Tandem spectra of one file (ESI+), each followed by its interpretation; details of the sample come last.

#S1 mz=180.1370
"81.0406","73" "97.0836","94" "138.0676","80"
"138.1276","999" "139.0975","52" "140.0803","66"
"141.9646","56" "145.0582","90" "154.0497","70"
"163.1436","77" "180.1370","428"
Ion formula probably C9H19NNaO+. This ion alone may not settle the call. Estimated probability 0.54. Eluted at 3.3 min.

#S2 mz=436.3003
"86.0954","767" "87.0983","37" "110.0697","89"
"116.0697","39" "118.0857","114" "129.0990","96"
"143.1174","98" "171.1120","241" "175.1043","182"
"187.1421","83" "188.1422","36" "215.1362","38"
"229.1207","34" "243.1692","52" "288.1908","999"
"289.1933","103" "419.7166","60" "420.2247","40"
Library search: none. Formula: undetermined. Small ions: 118.0857 C5H12NO2+, 86.0954 C5H12N+. Commonly read as 86.0954 (leucine or isoleucine immonium), though other structures fit. Eluted at 1.8 min.

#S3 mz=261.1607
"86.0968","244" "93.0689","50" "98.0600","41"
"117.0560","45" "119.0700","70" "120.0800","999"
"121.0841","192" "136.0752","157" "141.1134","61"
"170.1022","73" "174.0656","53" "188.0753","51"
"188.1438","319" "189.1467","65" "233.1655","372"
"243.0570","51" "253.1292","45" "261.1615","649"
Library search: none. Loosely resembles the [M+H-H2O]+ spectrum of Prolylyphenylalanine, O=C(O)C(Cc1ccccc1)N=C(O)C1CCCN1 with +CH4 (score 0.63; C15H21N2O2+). Tentative formulas, best first: C15H21N2O2+ 0.46. Neutral losses: CO to 233.1655. Small ions: 86.0968 C5H12N+. Commonly read as 86.0968 (leucine or isoleucine immonium), though other structures fit. Eluted at 2.9 min.

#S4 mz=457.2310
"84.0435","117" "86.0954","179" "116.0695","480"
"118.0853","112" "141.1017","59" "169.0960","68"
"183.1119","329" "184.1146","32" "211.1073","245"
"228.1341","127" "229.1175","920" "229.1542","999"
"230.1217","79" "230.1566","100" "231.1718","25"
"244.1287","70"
Ion formula probably C20H33N4O8+. Estimated probability 0.58. Eluted at 0.9 min.

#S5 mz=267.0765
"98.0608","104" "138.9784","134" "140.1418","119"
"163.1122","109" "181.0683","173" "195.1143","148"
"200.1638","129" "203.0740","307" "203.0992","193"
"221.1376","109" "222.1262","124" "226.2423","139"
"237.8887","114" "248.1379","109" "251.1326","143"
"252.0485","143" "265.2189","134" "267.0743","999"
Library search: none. Formula: undetermined. Small ions: 163.1122 C11H15O+, 98.0608 C5H8NO+. Eluted at 9.9 min.

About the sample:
Source given for the study: Homo sapiens
MS platform: maXis
Sample: setting: aerobic; extract: SPE, 100% methanol elution; method: C18 reverse phase, positive ESI, maXis Impact HD; strain: Streptococcus sp. CM6; material: culture supernatant; medium: tryptic soy broth
Dataset: HMP cultures full set
Accession: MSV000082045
